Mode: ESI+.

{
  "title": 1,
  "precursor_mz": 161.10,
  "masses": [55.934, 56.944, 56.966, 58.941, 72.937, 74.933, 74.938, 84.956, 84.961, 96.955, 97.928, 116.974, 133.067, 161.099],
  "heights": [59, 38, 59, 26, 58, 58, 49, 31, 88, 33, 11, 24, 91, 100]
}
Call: Likely inorganic or metal-containing ion. Observed at 4.7 min.

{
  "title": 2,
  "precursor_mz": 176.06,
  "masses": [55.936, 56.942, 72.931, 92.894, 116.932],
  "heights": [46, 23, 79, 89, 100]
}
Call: Likely inorganic or metal-containing ion. A better scan would help confirm this. Observed at 4.8 min.

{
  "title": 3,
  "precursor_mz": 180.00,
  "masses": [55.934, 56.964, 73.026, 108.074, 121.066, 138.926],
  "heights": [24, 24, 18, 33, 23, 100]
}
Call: Likely inorganic or metal-containing ion. Observed at 4.8 min.

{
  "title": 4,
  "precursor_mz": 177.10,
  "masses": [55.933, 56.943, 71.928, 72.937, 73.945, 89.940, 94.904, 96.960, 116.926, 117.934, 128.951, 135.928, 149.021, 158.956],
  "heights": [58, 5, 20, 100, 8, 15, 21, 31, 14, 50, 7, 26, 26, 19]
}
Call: Likely inorganic or metal-containing ion. Observed at 4.8 min.

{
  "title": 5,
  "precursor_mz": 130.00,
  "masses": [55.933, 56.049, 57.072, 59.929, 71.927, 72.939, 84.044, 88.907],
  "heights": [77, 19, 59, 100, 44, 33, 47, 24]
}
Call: Likely inorganic or metal-containing ion. A better scan would help confirm this. Observed at 4.8 min.

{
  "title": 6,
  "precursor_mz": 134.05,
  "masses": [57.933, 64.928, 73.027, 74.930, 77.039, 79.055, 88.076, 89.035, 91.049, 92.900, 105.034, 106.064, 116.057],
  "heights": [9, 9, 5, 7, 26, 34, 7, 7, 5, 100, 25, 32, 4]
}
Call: Likely inorganic or metal-containing ion. A better scan would help confirm this. Observed at 4.8 min.

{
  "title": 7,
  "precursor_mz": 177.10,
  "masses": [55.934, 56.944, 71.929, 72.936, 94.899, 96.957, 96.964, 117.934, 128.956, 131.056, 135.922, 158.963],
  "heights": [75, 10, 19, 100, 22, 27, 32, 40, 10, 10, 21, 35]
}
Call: Likely inorganic or metal-containing ion. Observed at 4.7 min.

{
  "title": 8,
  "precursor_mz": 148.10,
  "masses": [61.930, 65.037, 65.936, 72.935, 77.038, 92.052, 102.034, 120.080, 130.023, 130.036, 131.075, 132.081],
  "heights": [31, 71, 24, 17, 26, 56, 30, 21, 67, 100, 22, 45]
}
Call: Not annotated. Observed at 4.8 min.

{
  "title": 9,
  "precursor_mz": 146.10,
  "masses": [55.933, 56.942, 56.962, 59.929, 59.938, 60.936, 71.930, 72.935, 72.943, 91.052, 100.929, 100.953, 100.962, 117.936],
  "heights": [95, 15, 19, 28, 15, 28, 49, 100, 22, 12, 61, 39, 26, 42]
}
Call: Likely inorganic or metal-containing ion. Observed at 4.8 min.

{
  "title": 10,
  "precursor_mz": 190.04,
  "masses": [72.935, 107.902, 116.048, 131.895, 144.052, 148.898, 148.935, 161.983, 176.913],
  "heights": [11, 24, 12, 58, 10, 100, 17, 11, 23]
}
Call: Likely inorganic or metal-containing ion. Observed at 4.8 min.

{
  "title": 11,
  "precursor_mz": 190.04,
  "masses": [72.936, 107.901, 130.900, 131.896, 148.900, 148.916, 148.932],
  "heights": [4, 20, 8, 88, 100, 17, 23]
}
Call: Likely inorganic or metal-containing ion. Observed at 4.8 min.

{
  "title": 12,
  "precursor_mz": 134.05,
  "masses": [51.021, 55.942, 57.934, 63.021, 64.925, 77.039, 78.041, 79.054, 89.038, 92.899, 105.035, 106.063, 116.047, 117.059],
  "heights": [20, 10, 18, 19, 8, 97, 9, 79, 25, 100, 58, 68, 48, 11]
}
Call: Likely inorganic or metal-containing ion. A better scan would help confirm this. Observed at 4.8 min.

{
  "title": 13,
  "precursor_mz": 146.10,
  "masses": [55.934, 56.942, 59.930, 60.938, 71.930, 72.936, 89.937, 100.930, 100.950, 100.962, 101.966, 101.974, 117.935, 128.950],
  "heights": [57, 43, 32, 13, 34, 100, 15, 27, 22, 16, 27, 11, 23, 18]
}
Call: Likely inorganic or metal-containing ion. Observed at 4.7 min.

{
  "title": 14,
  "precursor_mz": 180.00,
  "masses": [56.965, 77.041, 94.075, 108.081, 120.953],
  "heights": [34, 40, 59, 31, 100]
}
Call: Likely inorganic or metal-containing ion. A better scan would help confirm this. Observed at 4.7 min.

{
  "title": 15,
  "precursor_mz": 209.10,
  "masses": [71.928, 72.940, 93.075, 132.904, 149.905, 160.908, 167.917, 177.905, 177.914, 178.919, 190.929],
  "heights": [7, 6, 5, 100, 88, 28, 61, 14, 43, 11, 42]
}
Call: Likely inorganic or metal-containing ion. Observed at 4.7 min.

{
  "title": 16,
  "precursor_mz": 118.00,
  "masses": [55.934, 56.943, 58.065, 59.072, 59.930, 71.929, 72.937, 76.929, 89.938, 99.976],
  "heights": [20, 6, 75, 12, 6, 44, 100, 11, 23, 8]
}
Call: Likely inorganic or metal-containing ion. Observed at 4.8 min.

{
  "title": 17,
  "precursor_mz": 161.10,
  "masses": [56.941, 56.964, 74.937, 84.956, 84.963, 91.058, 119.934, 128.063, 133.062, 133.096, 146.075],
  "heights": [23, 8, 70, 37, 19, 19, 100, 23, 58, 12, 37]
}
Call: Likely inorganic or metal-containing ion. A better scan would help confirm this. Observed at 4.8 min.

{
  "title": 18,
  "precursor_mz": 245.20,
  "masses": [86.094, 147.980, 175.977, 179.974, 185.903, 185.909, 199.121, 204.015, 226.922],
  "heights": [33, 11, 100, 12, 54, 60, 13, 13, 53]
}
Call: Likely inorganic or metal-containing ion. A better scan would help confirm this. Observed at 4.8 min.

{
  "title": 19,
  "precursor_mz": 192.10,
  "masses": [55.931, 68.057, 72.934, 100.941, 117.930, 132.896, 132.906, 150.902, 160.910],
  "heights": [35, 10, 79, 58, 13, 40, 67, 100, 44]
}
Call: Likely inorganic or metal-containing ion. A better scan would help confirm this. Observed at 4.8 min.

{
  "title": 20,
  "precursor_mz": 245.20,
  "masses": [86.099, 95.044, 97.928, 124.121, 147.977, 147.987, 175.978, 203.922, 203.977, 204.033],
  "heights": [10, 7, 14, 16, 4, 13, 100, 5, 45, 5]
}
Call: Likely inorganic or metal-containing ion. A better scan would help confirm this. Observed at 4.7 min.

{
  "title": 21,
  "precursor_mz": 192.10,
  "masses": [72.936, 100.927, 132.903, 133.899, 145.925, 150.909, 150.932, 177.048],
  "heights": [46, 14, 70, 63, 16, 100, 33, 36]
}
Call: Likely inorganic or metal-containing ion. Observed at 4.8 min.

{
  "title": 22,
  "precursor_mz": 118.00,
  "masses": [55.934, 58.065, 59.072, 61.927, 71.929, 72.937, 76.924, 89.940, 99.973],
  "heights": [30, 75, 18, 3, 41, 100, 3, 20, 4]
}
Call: Likely inorganic or metal-containing ion. Observed at 4.7 min.

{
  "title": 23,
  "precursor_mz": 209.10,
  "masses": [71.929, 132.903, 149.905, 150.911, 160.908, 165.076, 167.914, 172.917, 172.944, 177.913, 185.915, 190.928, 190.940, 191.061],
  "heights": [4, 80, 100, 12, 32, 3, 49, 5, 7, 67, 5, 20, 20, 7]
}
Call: Likely inorganic or metal-containing ion. Observed at 4.8 min.

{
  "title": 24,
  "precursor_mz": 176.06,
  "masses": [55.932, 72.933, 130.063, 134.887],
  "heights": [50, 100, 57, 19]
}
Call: Likely inorganic or metal-containing ion. A better scan would help confirm this. Observed at 4.8 min.

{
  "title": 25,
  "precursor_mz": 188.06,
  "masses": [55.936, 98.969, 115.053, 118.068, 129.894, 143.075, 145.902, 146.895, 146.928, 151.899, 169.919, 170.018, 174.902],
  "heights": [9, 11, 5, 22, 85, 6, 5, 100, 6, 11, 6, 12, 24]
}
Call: Likely inorganic or metal-containing ion. Observed at 4.8 min.

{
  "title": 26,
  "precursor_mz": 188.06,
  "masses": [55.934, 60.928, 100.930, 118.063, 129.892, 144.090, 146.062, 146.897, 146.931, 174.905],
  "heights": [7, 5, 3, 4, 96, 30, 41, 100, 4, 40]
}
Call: Likely inorganic or metal-containing ion. Observed at 4.8 min.

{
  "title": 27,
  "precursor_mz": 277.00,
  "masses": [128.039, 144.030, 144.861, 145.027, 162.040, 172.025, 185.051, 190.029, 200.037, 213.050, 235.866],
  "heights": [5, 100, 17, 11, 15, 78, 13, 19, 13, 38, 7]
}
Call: Likely inorganic or metal-containing ion. A better scan would help confirm this. Observed at 4.7 min.

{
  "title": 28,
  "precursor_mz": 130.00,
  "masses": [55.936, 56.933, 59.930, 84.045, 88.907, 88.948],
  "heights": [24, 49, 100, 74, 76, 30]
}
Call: Likely inorganic or metal-containing ion. Observed at 4.7 min.

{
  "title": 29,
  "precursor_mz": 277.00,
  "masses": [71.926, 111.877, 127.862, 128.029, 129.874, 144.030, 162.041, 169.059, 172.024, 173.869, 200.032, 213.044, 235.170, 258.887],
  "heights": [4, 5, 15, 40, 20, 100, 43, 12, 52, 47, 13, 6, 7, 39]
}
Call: Likely inorganic or metal-containing ion. A better scan would help confirm this. Observed at 4.8 min.

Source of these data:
Sample origin: Mus musculus
MS platform: ABI Sciex 5600 TripleTOF
Preparation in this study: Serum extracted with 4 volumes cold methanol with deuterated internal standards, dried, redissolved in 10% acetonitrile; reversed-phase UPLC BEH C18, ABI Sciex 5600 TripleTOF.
Run details: treatment: PCB126; material: serum; genotype: wild type; chromatography: Reversed phase; ACQUITY UPLC BEH C18 (100 x 2.1mm,1.7um)
Study: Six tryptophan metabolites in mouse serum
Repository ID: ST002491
